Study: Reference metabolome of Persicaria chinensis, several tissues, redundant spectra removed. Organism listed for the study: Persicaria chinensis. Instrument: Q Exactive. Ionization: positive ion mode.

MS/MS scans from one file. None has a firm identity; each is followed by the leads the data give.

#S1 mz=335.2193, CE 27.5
53.0395 | 3 = C4H5+
55.0551 | 11 = C4H7+
57.0344 | 15 = C3H5O+
57.0708 | 3 = C4H9+
67.0551 | 54 = C5H7+
69.0707 | 11 = C5H9+
79.0550 | 33 = C6H7+
81.0706 | 62 = C6H9+
83.0862 | 6 = C6H11+
88.0763 | 5
91.0548 | 16 = C7H7+
93.0705 | 36 = C7H9+
95.0861 | 49 = C7H11+
97.1017 | 3 = C7H13+
105.0703 | 11 = C8H9+
107.0860 | 21 = C8H11+
109.1016 | 19 = C8H13+
117.0704 | 6 = C9H9+
119.0857 | 9 = C9H11+
121.1015 | 17 = C9H13+
123.1171 | 7 = C9H15+
131.0858 | 10 = C10H11+
133.1010 | 7 = C10H13+
135.1168 | 9 = C10H15+
145.1015 | 6 = C11H13+ loss of C7H19NaO4
147.1169 | 5 = C11H15+ loss of C7H17NaO4
149.1325 | 6 = C11H17+ loss of C7H15NaO4
159.1172 | 5 = C12H15+ loss of C6H17NaO4
161.1325 | 5 = C12H17+ loss of C6H15NaO4
163.1483 | 5 = C12H19+ loss of C6H13NaO4
173.1329 | 6 = C13H17+ loss of C5H15NaO4
243.2113 | 9 = C18H27+ loss of H5NaO4
243.2504 | 5
261.2215 | 10 = C18H29O+ loss of H3NaO3
317.2473 | 4
335.2188 | 100 = precursor
Result: Likely formula C18H32O4 ([M+Na]+, ion C18H32NaO4+).

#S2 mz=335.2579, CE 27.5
53.0395 | 5 = C4H5+
55.0551 | 28 = C4H7+
57.0344 | 25 = C3H5O+
57.0707 | 2
65.0395 | 5 = C5H5+
67.0551 | 100 = C5H7+
68.0583 | 2
69.0707 | 25 = C5H9+
79.0549 | 52 = C6H7+
81.0706 | 78 = C6H9+
83.0498 | 2
83.0863 | 9 = C6H11+
91.0548 | 24 = C7H7+
93.0705 | 51 = C7H9+
95.0498 | 4 = C6H7O+
95.0861 | 62 = C7H11+
97.0654 | 3
97.1017 | 2
105.0703 | 13 = C8H9+
107.0859 | 22 = C8H11+
109.0654 | 2
109.1016 | 20 = C8H13+
117.0704 | 4 = C9H9+
119.0859 | 9 = C9H11+
121.1015 | 19 = C9H13+
123.1170 | 5 = C9H15+
131.0857 | 7 = C10H11+
133.1012 | 7 = C10H13+
135.1170 | 10 = C10H15+
145.1017 | 4 = C11H13+ loss of C10H22O3
147.1167 | 4 = C11H15+ loss of C10H20O3
149.1324 | 5 = C11H17+ loss of C10H18O3
159.1168 | 2
161.1323 | 3
173.1324 | 3
335.2577 | 73 = precursor
Result: Tentatively the lipid MG 18:3 (C21H36O4, [M+H-H2O]+).

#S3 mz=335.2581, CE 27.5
53.0394 | 6 = C4H5+
55.0551 | 28 = C4H7+
57.0345 | 27 = C3H5O+
57.0708 | 3
65.0394 | 4 = C5H5+
67.0551 | 100 = C5H7+
69.0343 | 2
69.0708 | 25 = C5H9+
71.0497 | 2
79.0550 | 52 = C6H7+
81.0706 | 83 = C6H9+
83.0863 | 8 = C6H11+
91.0549 | 25 = C7H7+
93.0705 | 46 = C7H9+
95.0496 | 3
95.0861 | 66 = C7H11+
97.1017 | 3
105.0703 | 14 = C8H9+
107.0859 | 24 = C8H11+
109.0651 | 2
109.1016 | 25 = C8H13+
117.0700 | 2
119.0858 | 12 = C9H11+
121.1014 | 18 = C9H13+
123.1173 | 6 = C9H15+
131.0856 | 7 = C10H11+
133.1014 | 7 = C10H13+
135.1171 | 11 = C10H15+
145.1011 | 4
147.1168 | 5 = C11H15+ loss of C10H20O3
149.1326 | 5 = C11H17+ loss of C10H18O3
159.1166 | 3
161.1328 | 3
173.1324 | 3
261.2215 | 3
335.2581 | 66 = precursor
Result: Tentatively the lipid MG 18:3 (C21H36O4, [M+H-H2O]+).

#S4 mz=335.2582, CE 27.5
55.0551 | 22 = C4H7+
57.0344 | 29 = C3H5O+
57.0708 | 6 = C4H9+
65.0394 | 4 = C5H5+
67.0551 | 100 = C5H7+
69.0707 | 20 = C5H9+
79.0550 | 54 = C6H7+
81.0706 | 97 = C6H9+
83.0862 | 9 = C6H11+
91.0549 | 27 = C7H7+
93.0705 | 61 = C7H9+
95.0497 | 4 = C6H7O+
95.0861 | 79 = C7H11+
97.1015 | 4 = C7H13+
105.0704 | 19 = C8H9+
107.0860 | 34 = C8H11+
109.1016 | 32 = C8H13+
117.0704 | 6 = C9H9+
119.0859 | 16 = C9H11+
121.1015 | 23 = C9H13+
123.1170 | 14 = C9H15+
131.0858 | 12 = C10H11+
133.1014 | 14 = C10H13+
135.1170 | 17 = C10H15+
145.1014 | 9 = C11H13+ loss of C10H22O3
147.1168 | 8 = C11H15+ loss of C10H20O3
149.1325 | 11 = C11H17+ loss of C10H18O3
159.1167 | 7 = C12H15+ loss of C9H20O3
161.1325 | 7 = C12H17+ loss of C9H18O3
163.1483 | 5 = C12H19+ loss of C9H16O3
173.1325 | 7 = C13H17+ loss of C8H18O3
187.1482 | 4 = C14H19+ loss of C7H16O3
243.2109 | 8 = C18H27+ loss of C3H8O3
261.2211 | 12 = C18H29O+ loss of C3H6O2
317.2473 | 4 = C21H33O2+ loss of H2O
335.2581 | 94 = precursor
Result: Tentatively the lipid MG 18:3 (C21H36O4, [M+H-H2O]+).

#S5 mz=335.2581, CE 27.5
53.0394 | 4 = C4H5+
55.0552 | 30 = C4H7+
57.0344 | 25 = C3H5O+
57.0706 | 4 = C4H9+
67.0551 | 100 = C5H7+
69.0210 | 39
69.0707 | 26 = C5H9+
79.0551 | 48 = C6H7+
81.0706 | 85 = C6H9+
83.0863 | 11 = C6H11+
91.0548 | 24 = C7H7+
93.0705 | 58 = C7H9+
95.0496 | 7 = C6H7O+
95.0861 | 68 = C7H11+
105.0703 | 14 = C8H9+
107.0860 | 28 = C8H11+
109.0655 | 15 = C7H9O+
109.1017 | 33 = C8H13+
117.0702 | 4 = C9H9+
119.0860 | 15 = C9H11+
121.1017 | 19 = C9H13+
123.1172 | 7 = C9H15+
125.0966 | 5 = C8H13O+
131.0855 | 9 = C10H11+
133.1012 | 12 = C10H13+
135.1169 | 17 = C10H15+
145.1010 | 5 = C11H13+ loss of C10H22O3
147.1176 | 5 = C11H15+ loss of C10H20O3
149.1322 | 4 = C11H17+ loss of C10H18O3
161.1325 | 8 = C12H17+ loss of C9H18O3
173.1339 | 5
183.0372 | 4
243.2099 | 6
261.2217 | 5 = C18H29O+ loss of C3H6O2
289.7672 | 4
335.2590 | 81 = precursor
Result: Tentatively the lipid MG 18:3 (C21H36O4, [M+H-H2O]+).

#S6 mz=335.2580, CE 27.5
53.0396 | 5 = C4H5+
55.0552 | 26 = C4H7+
57.0344 | 26 = C3H5O+
65.0393 | 4
67.0551 | 100 = C5H7+
69.0707 | 22 = C5H9+
79.0550 | 48 = C6H7+
81.0706 | 89 = C6H9+
83.0862 | 8 = C6H11+
91.0548 | 23 = C7H7+
93.0705 | 56 = C7H9+
95.0497 | 5 = C6H7O+
95.0861 | 68 = C7H11+
97.0652 | 4 = C6H9O+
97.1017 | 4
105.0703 | 15 = C8H9+
107.0859 | 24 = C8H11+
109.1017 | 23 = C8H13+
117.0702 | 5 = C9H9+
119.0859 | 12 = C9H11+
121.1015 | 21 = C9H13+
123.1171 | 9 = C9H15+
131.0856 | 7 = C10H11+
133.1012 | 7 = C10H13+
135.1169 | 12 = C10H15+
137.1327 | 3
145.1014 | 5 = C11H13+ loss of C10H22O3
147.1169 | 5 = C11H15+ loss of C10H20O3
149.1327 | 5 = C11H17+ loss of C10H18O3
159.1170 | 4
161.1328 | 3
163.1483 | 3
173.1326 | 3
238.2165 | 3
261.2218 | 5 = C18H29O+ loss of C3H6O2
335.2581 | 81 = precursor
Result: Tentatively the lipid MG 18:3 (C21H36O4, [M+H-H2O]+).

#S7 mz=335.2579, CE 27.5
53.0394 | 4 = C4H5+
55.0552 | 23 = C4H7+
57.0344 | 20 = C3H5O+
57.0709 | 4 = C4H9+
65.0393 | 3
67.0551 | 88 = C5H7+
69.0707 | 19 = C5H9+
79.0550 | 45 = C6H7+
81.0706 | 79 = C6H9+
83.0862 | 9 = C6H11+
91.0548 | 21 = C7H7+
93.0705 | 46 = C7H9+
95.0498 | 5 = C6H7O+
95.0861 | 63 = C7H11+
97.0653 | 4
97.1019 | 4 = C7H13+
105.0703 | 15 = C8H9+
107.0860 | 26 = C8H11+
109.1017 | 25 = C8H13+
117.0701 | 3
119.0859 | 10 = C9H11+
121.1015 | 19 = C9H13+
123.1171 | 9 = C9H15+
131.0859 | 6 = C10H11+
133.1013 | 6 = C10H13+
135.1170 | 12 = C10H15+
137.1326 | 3
145.1015 | 5 = C11H13+ loss of C10H22O3
147.1172 | 5 = C11H15+ loss of C10H20O3
149.1322 | 7 = C11H17+ loss of C10H18O3
159.1174 | 4 = C12H15+ loss of C9H20O3
161.1324 | 4 = C12H17+ loss of C9H18O3
173.1326 | 4 = C13H17+ loss of C8H18O3
243.2104 | 3
261.2224 | 6 = C18H29O+ loss of C3H6O2
335.2582 | 100 = precursor
Result: Tentatively the lipid MG 18:3 (C21H36O4, [M+H-H2O]+).

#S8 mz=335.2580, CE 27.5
53.0393 | 4 = C4H5+
55.0551 | 23 = C4H7+
57.0344 | 26 = C3H5O+
57.0708 | 2
65.0394 | 4 = C5H5+
67.0551 | 100 = C5H7+
69.0707 | 24 = C5H9+
71.0497 | 3
79.0549 | 52 = C6H7+
81.0706 | 84 = C6H9+
83.0500 | 2
83.0861 | 11 = C6H11+
91.0548 | 29 = C7H7+
93.0704 | 48 = C7H9+
95.0497 | 5 = C6H7O+
95.0861 | 68 = C7H11+
97.0652 | 3
97.1017 | 3
105.0702 | 17 = C8H9+
107.0859 | 24 = C8H11+
109.1015 | 23 = C8H13+
117.0701 | 4 = C9H9+
119.0859 | 11 = C9H11+
121.1014 | 21 = C9H13+
123.1169 | 9 = C9H15+
131.0855 | 6 = C10H11+
133.1011 | 7 = C10H13+
135.1169 | 11 = C10H15+
145.1012 | 5 = C11H13+ loss of C10H22O3
147.1169 | 6 = C11H15+ loss of C10H20O3
149.1329 | 4 = C11H17+ loss of C10H18O3
159.1171 | 3
161.1325 | 4 = C12H17+ loss of C9H18O3
173.1324 | 4
261.2205 | 3
335.2576 | 80 = precursor
Result: Tentatively the lipid MG 18:3 (C21H36O4, [M+H-H2O]+).

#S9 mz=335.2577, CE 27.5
53.0393 | 5 = C4H5+
55.0551 | 25 = C4H7+
57.0344 | 25 = C3H5O+
57.0706 | 3
65.0393 | 3
67.0551 | 100 = C5H7+
69.0707 | 19 = C5H9+
79.0549 | 53 = C6H7+
81.0706 | 90 = C6H9+
83.0862 | 8 = C6H11+
91.0548 | 28 = C7H7+
93.0704 | 57 = C7H9+
95.0498 | 5 = C6H7O+
95.0861 | 71 = C7H11+
97.0652 | 4
97.1018 | 4 = C7H13+
105.0704 | 13 = C8H9+
107.0859 | 27 = C8H11+
109.1015 | 29 = C8H13+
117.0702 | 6 = C9H9+
119.0858 | 15 = C9H11+
121.1015 | 20 = C9H13+
123.1171 | 11 = C9H15+
131.0857 | 8 = C10H11+
133.1015 | 11 = C10H13+
135.1171 | 14 = C10H15+
145.1012 | 6 = C11H13+ loss of C10H22O3
147.1169 | 6 = C11H15+ loss of C10H20O3
149.1328 | 9 = C11H17+ loss of C10H18O3
159.1170 | 5 = C12H15+ loss of C9H20O3
161.1327 | 5 = C12H17+ loss of C9H18O3
163.1483 | 4
173.1330 | 4 = C13H17+ loss of C8H18O3
243.2113 | 3
261.2214 | 8 = C18H29O+ loss of C3H6O2
335.2581 | 77 = precursor
Result: Tentatively the lipid MG 18:3 (C21H36O4, [M+H-H2O]+).

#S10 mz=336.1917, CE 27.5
56.0504 | 4 = C3H6N+
58.0661 | 8 = C3H8N+
60.0816 | 18 = C3H10N+
82.0294 | 4 = C4H4NO+
84.0451 | 77 = C4H6NO+
85.0291 | 1
85.0485 | 1
89.0391 | 1
101.0714 | 12 = C4H9N2O+
103.0547 | 20 = C8H7+
105.0704 | 1
111.0443 | 1
127.0505 | 1
129.0664 | 1
130.0501 | 5 = C5H8NO3+
131.0493 | 23 = C9H7O+
135.0438 | 3
139.0392 | 2
145.0287 | 2
148.0756 | 2
161.0710 | 2
163.0391 | 14 = C9H7O3+ loss of C8H19N3O
166.0866 | 2
186.0917 | 1
189.0179 | 1
191.0338 | 1
207.0285 | 2
208.1342 | 1
217.0141 | 1
219.0291 | 2
232.0975 | 1
235.0235 | 3
247.0241 | 1
260.0925 | 6
319.1647 | 5 = C17H23N2O4+ loss of NH3
336.1917 | 100 = precursor
Result: Best ion formula, uncertain: C17H26N3O4+.

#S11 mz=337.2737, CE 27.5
53.0394 | 3
55.0551 | 37 = C4H7+
57.0344 | 21 = C3H5O+
57.0707 | 7 = C4H9+
65.0394 | 3
67.0551 | 88 = C5H7+
69.0545 | 14
69.0707 | 43 = C5H9+
71.0500 | 3
79.0550 | 21 = C6H7+
81.0706 | 84 = C6H9+
83.0862 | 26 = C6H11+
85.0654 | 4 = C5H9O+
91.0547 | 12 = C7H7+
93.0704 | 19 = C7H9+
95.0861 | 79 = C7H11+
97.0652 | 5 = C6H9O+
97.1018 | 14 = C7H13+
99.0811 | 3
105.0702 | 9 = C8H9+
107.0861 | 14 = C8H11+
109.1016 | 29 = C8H13+
111.0818 | 3
119.0859 | 9 = C9H11+
121.1016 | 9 = C9H13+
123.1173 | 13 = C9H15+
133.1015 | 7 = C10H13+
135.1170 | 7 = C10H15+
147.1170 | 6 = C11H15+ loss of C10H22O3
149.1325 | 3
161.1329 | 3
163.1485 | 4 = C12H19+ loss of C9H18O3
175.1484 | 3
245.2275 | 5 = C18H29+ loss of C3H8O3
263.2378 | 7 = C18H31O+ loss of C3H6O2
337.2737 | 100 = precursor
Result: Probably MG 18:2, C21H38O4, as [M+H-H2O]+.

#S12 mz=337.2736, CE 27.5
53.0395 | 3
55.0551 | 39 = C4H7+
57.0344 | 26 = C3H5O+
57.0708 | 8 = C4H9+
65.0394 | 2
67.0551 | 84 = C5H7+
69.0707 | 41 = C5H9+
71.0863 | 2
79.0549 | 23 = C6H7+
81.0706 | 80 = C6H9+
83.0497 | 3
83.0862 | 24 = C6H11+
91.0548 | 16 = C7H7+
93.0705 | 22 = C7H9+
95.0861 | 70 = C7H11+
97.0653 | 5 = C6H9O+
97.1017 | 12 = C7H13+
105.0702 | 9 = C8H9+
107.0859 | 11 = C8H11+
109.1015 | 29 = C8H13+
111.0808 | 2
111.1168 | 4 = C8H15+
119.0858 | 8 = C9H11+
121.1015 | 11 = C9H13+
123.1170 | 10 = C9H15+
133.1013 | 8 = C10H13+
135.1171 | 6 = C10H15+
137.1325 | 4 = C10H17+
147.1167 | 7 = C11H15+ loss of C10H22O3
149.1325 | 5 = C11H17+ loss of C10H20O3
161.1329 | 5 = C12H17+ loss of C9H20O3
163.1480 | 5 = C12H19+ loss of C9H18O3
175.1485 | 4 = C13H19+ loss of C8H18O3
245.2259 | 5 = C18H29+ loss of C3H8O3
263.2377 | 7 = C18H31O+ loss of C3H6O2
337.2735 | 100 = precursor
Result: Probably MG 18:2, C21H38O4, as [M+H-H2O]+.

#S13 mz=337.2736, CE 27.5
53.0395 | 2
55.0551 | 47 = C4H7+
57.0344 | 29 = C3H5O+
57.0708 | 7 = C4H9+
65.0394 | 4
67.0551 | 100 = C5H7+
69.0707 | 57 = C5H9+
71.0499 | 3
71.0863 | 2
79.0550 | 27 = C6H7+
81.0706 | 94 = C6H9+
83.0498 | 3
83.0862 | 25 = C6H11+
85.0656 | 2
91.0548 | 16 = C7H7+
93.0705 | 24 = C7H9+
95.0861 | 71 = C7H11+
97.0653 | 5 = C6H9O+
97.1017 | 12 = C7H13+
105.0703 | 11 = C8H9+
107.0859 | 12 = C8H11+
109.1016 | 23 = C8H13+
111.0808 | 3
111.1171 | 3
119.0858 | 9 = C9H11+
121.1014 | 9 = C9H13+
123.1171 | 12 = C9H15+
133.1013 | 7 = C10H13+
135.1170 | 5 = C10H15+
137.1326 | 4 = C10H17+
147.1168 | 5 = C11H15+ loss of C10H22O3
149.1326 | 3
161.1325 | 4 = C12H17+ loss of C9H20O3
175.1481 | 2
263.2363 | 3
337.2736 | 73 = precursor
Result: Probably MG 18:2, C21H38O4, as [M+H-H2O]+.

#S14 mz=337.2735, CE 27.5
55.0551 | 40 = C4H7+
57.0344 | 27 = C3H5O+
57.0708 | 7 = C4H9+
65.0393 | 4 = C5H5+
67.0551 | 87 = C5H7+
69.0707 | 48 = C5H9+
71.0499 | 3
71.0863 | 2
72.0814 | 2
79.0549 | 25 = C6H7+
81.0706 | 84 = C6H9+
83.0862 | 25 = C6H11+
91.0548 | 14 = C7H7+
93.0705 | 21 = C7H9+
95.0861 | 63 = C7H11+
96.0892 | 3
97.0652 | 4 = C6H9O+
97.1017 | 13 = C7H13+
105.0703 | 10 = C8H9+
107.0858 | 10 = C8H11+
109.1016 | 27 = C8H13+
111.1174 | 2
119.0858 | 7 = C9H11+
121.1014 | 10 = C9H13+
123.1171 | 10 = C9H15+
133.1014 | 8 = C10H13+
135.1168 | 6 = C10H15+
137.1325 | 3
147.1166 | 6 = C11H15+ loss of C10H22O3
149.1324 | 5 = C11H17+ loss of C10H20O3
161.1326 | 5 = C12H17+ loss of C9H20O3
163.1479 | 3
175.1482 | 3
245.2264 | 2
263.2383 | 5 = C18H31O+ loss of C3H6O2
337.2736 | 100 = precursor
Result: Probably MG 18:2, C21H38O4, as [M+H-H2O]+.

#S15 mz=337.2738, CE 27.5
53.0393 | 3
55.0187 | 3
55.0551 | 48 = C4H7+
57.0344 | 32 = C3H5O+
57.0707 | 3
65.0394 | 4
67.0551 | 100 = C5H7+
69.0707 | 60 = C5H9+
71.0862 | 5 = C5H11+
72.0450 | 6
79.0550 | 27 = C6H7+
81.0706 | 97 = C6H9+
83.0863 | 27 = C6H11+
85.0653 | 3
91.0548 | 17 = C7H7+
93.0705 | 26 = C7H9+
95.0861 | 66 = C7H11+
96.0893 | 5
97.0652 | 5 = C6H9O+
97.1018 | 15 = C7H13+
105.0703 | 12 = C8H9+
107.0860 | 12 = C8H11+
109.0650 | 3
109.1017 | 26 = C8H13+
111.0807 | 5 = C7H11O+
119.0859 | 15 = C9H11+
121.1016 | 7 = C9H13+
123.1171 | 13 = C9H15+
133.1019 | 4 = C10H13+
135.1168 | 6 = C10H15+
137.0970 | 3
137.1327 | 6 = C10H17+
147.1171 | 7 = C11H15+ loss of C10H22O3
161.1327 | 7 = C12H17+ loss of C9H20O3
175.1487 | 6 = C13H19+ loss of C8H18O3
337.2724 | 88 = precursor
Result: Probably MG 18:2, C21H38O4, as [M+H-H2O]+.

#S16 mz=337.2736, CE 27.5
53.0394 | 2
55.0551 | 28 = C4H7+
57.0344 | 20 = C3H5O+
57.0706 | 6 = C4H9+
67.0551 | 78 = C5H7+
68.0582 | 2
69.0707 | 35 = C5H9+
71.0499 | 2
71.0865 | 3 = C5H11+
79.0549 | 20 = C6H7+
81.0706 | 76 = C6H9+
83.0862 | 22 = C6H11+
91.0549 | 14 = C7H7+
93.0704 | 17 = C7H9+
95.0861 | 67 = C7H11+
97.0654 | 5 = C6H9O+
97.1016 | 13 = C7H13+
99.0808 | 2
105.0704 | 7 = C8H9+
107.0859 | 11 = C8H11+
109.1015 | 31 = C8H13+
111.1170 | 3 = C8H15+
119.0859 | 7 = C9H11+
121.1017 | 10 = C9H13+
123.1170 | 14 = C9H15+
133.1013 | 8 = C10H13+
135.1168 | 7 = C10H15+
137.1326 | 3 = C10H17+
147.1166 | 5 = C11H15+ loss of C10H22O3
149.1327 | 6 = C11H17+ loss of C10H20O3
161.1329 | 4 = C12H17+ loss of C9H20O3
163.1479 | 5 = C12H19+ loss of C9H18O3
175.1483 | 3
245.2263 | 7 = C18H29+ loss of C3H8O3
263.2372 | 11 = C18H31O+ loss of C3H6O2
337.2735 | 100 = precursor
Result: Probably MG 18:2, C21H38O4, as [M+H-H2O]+.
